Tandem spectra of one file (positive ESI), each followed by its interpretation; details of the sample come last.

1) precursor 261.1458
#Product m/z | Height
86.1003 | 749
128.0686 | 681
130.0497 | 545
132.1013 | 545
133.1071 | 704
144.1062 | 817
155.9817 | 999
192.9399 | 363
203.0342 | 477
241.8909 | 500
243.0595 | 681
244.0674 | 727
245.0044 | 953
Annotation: Composition C11H21N2O5+; not identified further. A better scan would help confirm this. Observed at 90 s.

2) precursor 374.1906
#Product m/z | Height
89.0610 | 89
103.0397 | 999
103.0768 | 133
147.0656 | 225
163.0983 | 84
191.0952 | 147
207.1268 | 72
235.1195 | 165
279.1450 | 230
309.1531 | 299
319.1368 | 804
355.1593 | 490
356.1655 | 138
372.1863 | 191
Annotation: By mass alone: 103.0397 C4H7O3+. Observed at 143 s.

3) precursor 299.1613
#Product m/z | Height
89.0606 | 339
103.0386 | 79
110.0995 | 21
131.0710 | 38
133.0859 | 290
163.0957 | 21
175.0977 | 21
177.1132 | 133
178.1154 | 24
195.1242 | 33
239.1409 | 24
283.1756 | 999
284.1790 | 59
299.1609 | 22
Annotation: By mass alone: 133.0859 C6H13O3+, 103.0386 C4H7O3+. Commonly read as 133.0859 (polyethylene glycol unit), though other structures fit. Observed at 128 s.

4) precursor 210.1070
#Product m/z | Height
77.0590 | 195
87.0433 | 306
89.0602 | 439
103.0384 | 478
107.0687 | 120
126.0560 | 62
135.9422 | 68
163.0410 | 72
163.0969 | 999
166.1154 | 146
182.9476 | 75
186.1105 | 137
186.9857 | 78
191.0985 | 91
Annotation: By mass alone: 103.0384 C4H7O3+, 77.0590 C3H9O2+. Observed at 50 s.

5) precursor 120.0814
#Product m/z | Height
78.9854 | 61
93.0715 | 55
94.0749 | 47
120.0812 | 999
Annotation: Composition C8H10N+; not identified further. A better scan would help confirm this. Observed at 38 s.

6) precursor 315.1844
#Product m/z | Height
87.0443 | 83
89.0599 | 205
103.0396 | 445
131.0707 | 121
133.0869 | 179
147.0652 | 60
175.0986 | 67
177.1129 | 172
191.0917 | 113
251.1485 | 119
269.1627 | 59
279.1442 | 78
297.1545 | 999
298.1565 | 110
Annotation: Reads as magnesium adduct ion (MgC15H31O3S+). Confidence 0.50. Observed at 129 s.

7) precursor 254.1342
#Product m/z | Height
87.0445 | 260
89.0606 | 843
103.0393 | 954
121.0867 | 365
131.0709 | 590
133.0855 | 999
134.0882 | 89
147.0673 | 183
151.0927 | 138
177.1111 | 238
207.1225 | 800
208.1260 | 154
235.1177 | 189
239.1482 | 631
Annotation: By mass alone: 103.0393 C4H7O3+, 87.0445 C4H7O2+. Observed at 109 s.

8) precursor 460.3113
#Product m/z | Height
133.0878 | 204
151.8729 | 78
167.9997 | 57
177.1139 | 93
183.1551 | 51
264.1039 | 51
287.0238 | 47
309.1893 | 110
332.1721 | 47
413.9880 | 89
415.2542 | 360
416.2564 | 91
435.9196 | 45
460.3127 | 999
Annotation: Precursor loses C2H7N to 415.2542. Observed at 156 s.

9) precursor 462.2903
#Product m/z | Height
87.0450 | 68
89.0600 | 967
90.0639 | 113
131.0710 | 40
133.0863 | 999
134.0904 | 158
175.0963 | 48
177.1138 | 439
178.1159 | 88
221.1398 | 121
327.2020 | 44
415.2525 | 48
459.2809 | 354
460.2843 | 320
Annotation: Composition C19H44NO11+; not identified further. A better scan would help confirm this. Confidence 0.90. Observed at 163 s.
Peak assignments: 415.2525 = C18H39O10+ (CH5NO lost); 327.2020 = C14H31O8+; 221.1398 = C13H19NO2+•; 177.1138 = C11H15NO+•; 175.0963 = C8H15O4+; 133.0863 = C6H13O3+; 131.0710 = C6H11O3+; 89.0600 = C4H9O2+

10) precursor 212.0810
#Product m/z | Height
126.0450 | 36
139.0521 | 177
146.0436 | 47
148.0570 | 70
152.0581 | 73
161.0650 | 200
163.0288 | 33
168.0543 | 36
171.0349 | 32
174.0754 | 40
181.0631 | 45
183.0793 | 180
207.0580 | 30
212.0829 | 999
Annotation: Ion formula probably C12H10N3O+. A better scan would help confirm this. Observed at 151 s.

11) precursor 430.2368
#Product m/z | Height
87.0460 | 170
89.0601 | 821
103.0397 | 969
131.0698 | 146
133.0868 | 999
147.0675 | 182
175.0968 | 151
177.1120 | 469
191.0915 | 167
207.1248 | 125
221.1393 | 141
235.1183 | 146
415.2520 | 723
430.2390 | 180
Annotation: By mass alone: 103.0397 C4H7O3+, 89.0601 C4H9O2+. Commonly read as 89.0601 (polyethylene glycol unit), though other structures fit. Observed at 159 s.

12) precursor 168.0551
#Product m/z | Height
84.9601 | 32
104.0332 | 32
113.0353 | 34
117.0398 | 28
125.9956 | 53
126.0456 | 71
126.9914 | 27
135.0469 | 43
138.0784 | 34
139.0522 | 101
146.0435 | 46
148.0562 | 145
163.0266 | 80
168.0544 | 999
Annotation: Unknown. Observed at 130 s.

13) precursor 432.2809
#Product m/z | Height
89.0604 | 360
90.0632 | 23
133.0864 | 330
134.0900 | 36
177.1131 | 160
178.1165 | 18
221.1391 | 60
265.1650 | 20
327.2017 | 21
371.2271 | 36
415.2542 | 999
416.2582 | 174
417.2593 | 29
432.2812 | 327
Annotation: [M+NH4]+ of C18H38O10, probably Nonaethylene glycol, OCCOCCOCCOCCOCCOCCOCCOCCOCCO. Class: Organooxygen compounds. Confidence 0.87. Observed at 157 s.
Peak assignments: 432.2812 = precursor; 415.2542 = C18H39O10+ (NH3 lost); 221.1391 = C10H21O5+ from *CCOCCOCCOCCOCCO; 133.0864 = C6H13O3+ from *CCOCCOCCO; 89.0604 = C4H9O2+ from *CCOCCO
Ranked candidates for C18H38O10 [M+NH4]+: 87% Nonaethylene glycol, OCCOCCOCCOCCOCCOCCOCCOCCOCCO; 13% something else

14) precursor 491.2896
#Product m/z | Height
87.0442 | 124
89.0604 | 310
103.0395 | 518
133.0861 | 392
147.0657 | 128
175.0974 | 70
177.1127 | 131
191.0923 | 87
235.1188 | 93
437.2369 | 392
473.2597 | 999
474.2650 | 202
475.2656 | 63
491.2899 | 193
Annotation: Ion formula probably C28H44O5P+. The call may need more than this one scan. Observed at 165 s.

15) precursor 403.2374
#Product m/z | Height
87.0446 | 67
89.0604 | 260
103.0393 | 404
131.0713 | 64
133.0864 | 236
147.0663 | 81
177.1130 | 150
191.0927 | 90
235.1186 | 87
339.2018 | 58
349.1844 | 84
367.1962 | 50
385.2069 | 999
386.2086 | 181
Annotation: Reads as magnesium adduct ion (MgC14H36N4O6Na+). Confidence 0.73. Observed at 150 s.

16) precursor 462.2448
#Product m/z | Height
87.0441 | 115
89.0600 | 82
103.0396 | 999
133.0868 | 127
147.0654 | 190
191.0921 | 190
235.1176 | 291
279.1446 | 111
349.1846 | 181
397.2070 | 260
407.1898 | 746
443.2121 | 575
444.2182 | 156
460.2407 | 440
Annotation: By mass alone: 103.0396 C4H7O3+, 89.0600 C4H9O2+, 87.0441 C4H7O2+. Observed at 161 s.

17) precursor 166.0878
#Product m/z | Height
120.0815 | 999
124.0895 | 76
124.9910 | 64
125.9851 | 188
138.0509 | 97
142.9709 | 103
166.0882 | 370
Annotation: Precursor loses CH2O2 to 120.0815. By mass alone: 120.0815 C8H10N+. Commonly read as 120.0815 (phenylalanine immonium), though other structures fit. Observed at 37 s.

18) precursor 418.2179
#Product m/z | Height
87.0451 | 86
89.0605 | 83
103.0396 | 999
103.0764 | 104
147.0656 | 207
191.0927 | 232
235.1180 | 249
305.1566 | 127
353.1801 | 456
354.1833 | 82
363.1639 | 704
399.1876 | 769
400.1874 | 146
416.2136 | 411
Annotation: By mass alone: 103.0396 C4H7O3+, 89.0605 C4H9O2+. Observed at 153 s.

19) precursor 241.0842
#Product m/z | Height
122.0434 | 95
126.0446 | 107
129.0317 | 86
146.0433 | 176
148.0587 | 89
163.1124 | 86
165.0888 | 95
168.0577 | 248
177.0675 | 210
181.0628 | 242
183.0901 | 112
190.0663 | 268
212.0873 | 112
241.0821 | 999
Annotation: Precursor loses C2H4O2 to 181.0628, CH2O2 + H2O to 177.0675. Observed at 160 s.

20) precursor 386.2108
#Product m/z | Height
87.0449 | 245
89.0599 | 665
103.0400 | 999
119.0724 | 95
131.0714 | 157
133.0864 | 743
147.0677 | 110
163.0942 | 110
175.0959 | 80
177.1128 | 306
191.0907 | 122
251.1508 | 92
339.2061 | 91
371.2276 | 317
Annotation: Reads as magnesium adduct ion (MgC13H34N2O9+). Confidence 0.74. Observed at 152 s.

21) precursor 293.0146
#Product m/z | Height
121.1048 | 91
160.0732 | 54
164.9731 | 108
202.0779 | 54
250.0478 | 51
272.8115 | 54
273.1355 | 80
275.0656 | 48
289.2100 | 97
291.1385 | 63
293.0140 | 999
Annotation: Ion formula probably C9H10N4NaO2S2+. A better scan would help confirm this. Observed at 147 s.

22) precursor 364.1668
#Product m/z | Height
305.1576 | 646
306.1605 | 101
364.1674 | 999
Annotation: Ion formula probably C21H22N3O3+. A better scan would help confirm this. Observed at 142 s.

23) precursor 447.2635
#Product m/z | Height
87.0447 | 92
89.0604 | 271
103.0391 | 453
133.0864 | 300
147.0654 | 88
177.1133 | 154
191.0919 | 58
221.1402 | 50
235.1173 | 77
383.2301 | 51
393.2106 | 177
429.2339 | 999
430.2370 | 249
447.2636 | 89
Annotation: By mass alone: 133.0864 C6H13O3+, 103.0391 C4H7O3+, 89.0604 C4H9O2+, 87.0447 C4H7O2+. Commonly read as 133.0864 (polyethylene glycol unit), 89.0604 (polyethylene glycol unit), though other structures fit. Observed at 158 s.

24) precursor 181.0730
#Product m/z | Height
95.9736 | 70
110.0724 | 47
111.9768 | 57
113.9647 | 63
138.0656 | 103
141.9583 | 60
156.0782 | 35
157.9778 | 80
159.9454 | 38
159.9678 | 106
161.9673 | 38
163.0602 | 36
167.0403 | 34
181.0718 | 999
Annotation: Ion formula probably C7H9N4O2+. A better scan would help confirm this. Observed at 58 s.

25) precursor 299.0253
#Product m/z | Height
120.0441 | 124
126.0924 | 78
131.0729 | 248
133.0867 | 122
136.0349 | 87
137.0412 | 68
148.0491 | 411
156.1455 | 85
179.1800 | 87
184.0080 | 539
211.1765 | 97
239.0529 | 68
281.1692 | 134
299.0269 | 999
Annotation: Ion formula probably C10H11N4O3S2+. A better scan would help confirm this. Observed at 161 s.

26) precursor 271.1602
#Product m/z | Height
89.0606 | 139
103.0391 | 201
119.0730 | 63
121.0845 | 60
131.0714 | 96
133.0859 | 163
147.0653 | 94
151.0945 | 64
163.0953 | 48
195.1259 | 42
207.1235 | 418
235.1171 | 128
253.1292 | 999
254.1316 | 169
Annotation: Not annotated. Observed at 108 s.

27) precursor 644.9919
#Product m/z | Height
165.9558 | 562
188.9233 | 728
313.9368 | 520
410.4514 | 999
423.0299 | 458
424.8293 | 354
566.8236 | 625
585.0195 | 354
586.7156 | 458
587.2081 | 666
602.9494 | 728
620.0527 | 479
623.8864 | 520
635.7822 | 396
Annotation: Likely inorganic or metal-containing ion. Confidence 0.65. Observed at 68 s.

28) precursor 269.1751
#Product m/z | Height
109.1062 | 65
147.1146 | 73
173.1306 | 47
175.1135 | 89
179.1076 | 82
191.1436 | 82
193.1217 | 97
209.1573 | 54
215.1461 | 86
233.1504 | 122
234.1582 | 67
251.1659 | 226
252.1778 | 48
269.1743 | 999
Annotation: Composition C15H25O4+; not identified further. Observed at 146 s.

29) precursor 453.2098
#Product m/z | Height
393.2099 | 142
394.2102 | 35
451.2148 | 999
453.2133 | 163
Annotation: Composition C18H38KO10+; not identified further. This ion alone may not settle the call. Some main peaks are unassigned, so the spectrum may be mixed. Observed at 157 s.

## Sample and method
Source: Homo sapiens
Acquired on: maXis impact HD
Preparation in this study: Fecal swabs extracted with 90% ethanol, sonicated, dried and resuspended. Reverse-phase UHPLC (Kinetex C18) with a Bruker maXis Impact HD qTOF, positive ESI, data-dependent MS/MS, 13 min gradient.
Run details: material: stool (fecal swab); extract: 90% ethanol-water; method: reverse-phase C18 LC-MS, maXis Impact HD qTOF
Study: American Gut Phase 1 - Metabolomics
Repository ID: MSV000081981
